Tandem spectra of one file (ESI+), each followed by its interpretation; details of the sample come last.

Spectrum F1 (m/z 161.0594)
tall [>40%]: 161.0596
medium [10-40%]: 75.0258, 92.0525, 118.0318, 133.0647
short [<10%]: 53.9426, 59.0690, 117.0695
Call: No confident formula. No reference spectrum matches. RT = 624 s

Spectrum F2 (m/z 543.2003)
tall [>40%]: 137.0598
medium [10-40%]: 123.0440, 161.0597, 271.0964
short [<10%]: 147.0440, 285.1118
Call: No confident formula. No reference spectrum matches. RT = 622 s

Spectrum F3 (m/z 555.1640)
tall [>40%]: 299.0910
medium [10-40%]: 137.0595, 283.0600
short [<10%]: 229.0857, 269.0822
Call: No confident formula. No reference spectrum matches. RT = 620 s

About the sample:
Listed for the study as a whole: Bacteria, Fungi
Mass spectrometer: Q Exactive Plus
Preparation in this study: Wood shavings (20 mg) extracted in 50/50 methanol/water overnight; swabs extracted in ethanol; dried and reconstituted in 5% acetonitrile/water with 0.1% formic acid; reverse phase LC-MS/MS on Q Exactive Plus.
Sample metadata: extract: ethanol swab extract; method: reverse phase LC-MS/MS, Q Exactive Plus; material: surface swab extract (ethanol) of wetted wood coupon
Title: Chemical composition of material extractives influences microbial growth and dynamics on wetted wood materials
